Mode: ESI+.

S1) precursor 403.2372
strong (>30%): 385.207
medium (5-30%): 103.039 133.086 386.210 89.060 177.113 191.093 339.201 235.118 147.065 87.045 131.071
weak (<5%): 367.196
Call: Reads as magnesium adduct ion (MgC14H36N4O6Na+). (p = 0.73). Retention time: 152 s.

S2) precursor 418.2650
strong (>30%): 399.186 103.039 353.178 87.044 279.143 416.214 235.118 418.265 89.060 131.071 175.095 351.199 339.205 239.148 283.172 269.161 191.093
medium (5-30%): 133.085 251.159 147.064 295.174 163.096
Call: Low-mass fragments fit 131.071 C6H11O3+, 103.039 C4H7O3+, 89.060 C4H9O2+, 87.044 C4H7O2+. Retention time: 153 s.

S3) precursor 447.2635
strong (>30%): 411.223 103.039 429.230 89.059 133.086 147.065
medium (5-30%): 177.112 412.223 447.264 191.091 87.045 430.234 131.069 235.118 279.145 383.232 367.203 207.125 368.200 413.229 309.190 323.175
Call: Low-mass fragments fit 103.039 C4H7O3+, 89.059 C4H9O2+, 87.045 C4H7O2+. Retention time: 154 s.

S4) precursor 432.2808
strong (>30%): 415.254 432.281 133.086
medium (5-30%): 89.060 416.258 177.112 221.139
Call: Likely Nonaethylene glycol, OCCOCCOCCOCCOCCOCCOCCOCCOCCO (C18H38O10, [M+NH4]+). Likely class: Organooxygen compounds. (p = 0.87). Retention time: 155 s.
Candidates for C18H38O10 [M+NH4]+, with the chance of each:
  0.87 Nonaethylene glycol, OCCOCCOCCOCCOCCOCCOCCOCCOCCO
  0.13 other
Annotated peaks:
  89.060 C4H9O2+
  221.139 C10H21O5+
  415.254 C18H39O10+
  432.281 precursor

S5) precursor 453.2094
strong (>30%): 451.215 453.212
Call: The ion is C18H38KO10+. Another ion of the same compound would help confirm this. Some main peaks are unassigned, so the spectrum may be mixed. Retention time: 155 s.

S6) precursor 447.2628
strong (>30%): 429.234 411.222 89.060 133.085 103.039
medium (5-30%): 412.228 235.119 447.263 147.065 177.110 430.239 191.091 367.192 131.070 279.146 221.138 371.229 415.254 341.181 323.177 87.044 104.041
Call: Low-mass fragments fit 103.039 C4H7O3+, 89.060 C4H9O2+, 87.044 C4H7O2+. Retention time: 155 s.

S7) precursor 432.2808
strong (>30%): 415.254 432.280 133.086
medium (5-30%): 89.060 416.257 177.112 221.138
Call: Likely Nonaethylene glycol, OCCOCCOCCOCCOCCOCCOCCOCCOCCO (C18H38O10, [M+NH4]+). Likely class: Organooxygen compounds. (p = 0.87). Retention time: 156 s.
Candidates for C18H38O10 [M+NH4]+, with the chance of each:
  0.87 Nonaethylene glycol, OCCOCCOCCOCCOCCOCCOCCOCCOCCO
  0.13 other
Annotated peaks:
  89.060 C4H9O2+
  221.138 C10H21O5+
  415.254 C18H39O10+
  432.280 precursor

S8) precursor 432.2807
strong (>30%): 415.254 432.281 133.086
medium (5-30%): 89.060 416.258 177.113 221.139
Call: Likely Nonaethylene glycol, OCCOCCOCCOCCOCCOCCOCCOCCOCCO (C18H38O10, [M+NH4]+). Likely class: Organooxygen compounds. (p = 0.87). Retention time: 157 s.
Candidates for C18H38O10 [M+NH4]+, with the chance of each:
  0.87 Nonaethylene glycol, OCCOCCOCCOCCOCCOCCOCCOCCOCCO
  0.13 other
Annotated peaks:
  89.060 C4H9O2+
  221.139 C10H21O5+
  415.254 C18H39O10+
  432.281 precursor

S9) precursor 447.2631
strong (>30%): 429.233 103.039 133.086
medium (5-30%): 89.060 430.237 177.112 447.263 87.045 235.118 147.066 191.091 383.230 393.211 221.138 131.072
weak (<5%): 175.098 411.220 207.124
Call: Low-mass fragments fit 103.039 C4H7O3+, 89.060 C4H9O2+, 87.045 C4H7O2+. Retention time: 157 s.

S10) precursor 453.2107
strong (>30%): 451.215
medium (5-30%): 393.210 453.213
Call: Tentative composition C18H38KO10+. Another ion of the same compound would help confirm this. Some main peaks are unassigned, so the spectrum may be mixed. Retention time: 157 s.

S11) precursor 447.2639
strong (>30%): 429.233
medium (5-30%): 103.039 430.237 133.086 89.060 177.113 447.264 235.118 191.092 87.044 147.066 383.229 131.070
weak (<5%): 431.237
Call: Low-mass fragments fit 103.039 C4H7O3+, 89.060 C4H9O2+, 87.044 C4H7O2+. Retention time: 158 s.

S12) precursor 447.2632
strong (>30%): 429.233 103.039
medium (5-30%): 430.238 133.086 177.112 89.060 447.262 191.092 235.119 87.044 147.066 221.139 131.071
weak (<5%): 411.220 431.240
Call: Low-mass fragments fit 131.071 C6H11O3+, 103.039 C4H7O3+, 89.060 C4H9O2+, 87.044 C4H7O2+. Retention time: 158 s.

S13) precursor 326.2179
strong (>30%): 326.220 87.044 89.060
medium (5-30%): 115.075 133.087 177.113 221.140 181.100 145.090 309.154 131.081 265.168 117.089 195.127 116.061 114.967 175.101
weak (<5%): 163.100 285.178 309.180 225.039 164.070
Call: Low-mass fragments fit 131.081 C5H11N2O2+, 115.075 C6H11O2+, 89.060 C4H9O2+, 87.044 C4H7O2+. Retention time: 159 s.

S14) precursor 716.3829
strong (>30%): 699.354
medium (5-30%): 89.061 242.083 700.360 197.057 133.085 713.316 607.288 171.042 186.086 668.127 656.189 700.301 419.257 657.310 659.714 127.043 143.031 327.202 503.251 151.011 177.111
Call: Tentative composition C43H50N5O5+. This scan alone may not settle the call. (p = 0.78). Retention time: 161 s.
Annotated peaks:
  171.042 C9H5N3O+•
  186.086 C7H12N3O3+
  197.057 C11H7N3O+•
  242.083 C17H10N2+•
  327.202 C15H27N4O4+
  419.257 C28H35O3+
  503.251 C30H35N2O5+
  607.288 C36H39N4O5+
  699.354 C43H47N4O5+

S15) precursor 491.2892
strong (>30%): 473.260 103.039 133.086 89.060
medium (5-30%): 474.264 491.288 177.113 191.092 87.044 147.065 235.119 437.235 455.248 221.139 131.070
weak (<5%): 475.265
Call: Tentative composition C28H44O5P+. This spectrum alone may not be enough to confirm it. Retention time: 163 s.

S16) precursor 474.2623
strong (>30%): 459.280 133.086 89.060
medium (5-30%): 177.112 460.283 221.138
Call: Low-mass fragments fit 89.060 C4H9O2+. Retention time: 163 s.

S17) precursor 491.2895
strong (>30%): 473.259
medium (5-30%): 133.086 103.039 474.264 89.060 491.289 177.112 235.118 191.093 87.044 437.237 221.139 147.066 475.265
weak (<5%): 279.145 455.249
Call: Tentative composition C28H44O5P+. This spectrum alone may not be enough to confirm it. Retention time: 164 s.

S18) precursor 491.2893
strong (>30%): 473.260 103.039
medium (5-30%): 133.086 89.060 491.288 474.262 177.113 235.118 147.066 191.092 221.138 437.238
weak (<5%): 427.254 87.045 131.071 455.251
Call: Tentative composition C28H44O5P+. This spectrum alone may not be enough to confirm it. Retention time: 165 s.

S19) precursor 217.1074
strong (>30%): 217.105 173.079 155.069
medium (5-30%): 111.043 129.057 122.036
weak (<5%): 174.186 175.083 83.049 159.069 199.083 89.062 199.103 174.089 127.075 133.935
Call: The ion is C10H17O5+. This scan alone may not settle the call. Retention time: 165 s.

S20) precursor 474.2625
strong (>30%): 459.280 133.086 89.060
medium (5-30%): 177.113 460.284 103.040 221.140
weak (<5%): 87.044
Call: Low-mass fragments fit 103.040 C4H7O3+, 89.060 C4H9O2+. Retention time: 165 s.

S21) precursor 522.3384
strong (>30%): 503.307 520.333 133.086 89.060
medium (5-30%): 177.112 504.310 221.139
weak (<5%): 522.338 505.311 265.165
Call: Low-mass fragments fit 89.060 C4H9O2+. Retention time: 166 s.

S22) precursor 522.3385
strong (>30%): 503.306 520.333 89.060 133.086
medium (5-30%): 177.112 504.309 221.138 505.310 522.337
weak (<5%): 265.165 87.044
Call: Low-mass fragments fit 89.060 C4H9O2+. Retention time: 167 s.

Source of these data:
Organism or sample type: Homo sapiens
MS platform: maXis
Study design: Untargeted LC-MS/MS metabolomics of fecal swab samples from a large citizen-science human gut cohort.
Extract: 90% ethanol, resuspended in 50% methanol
Material: feces
Title: AmericanGut3K dataset
MassIVE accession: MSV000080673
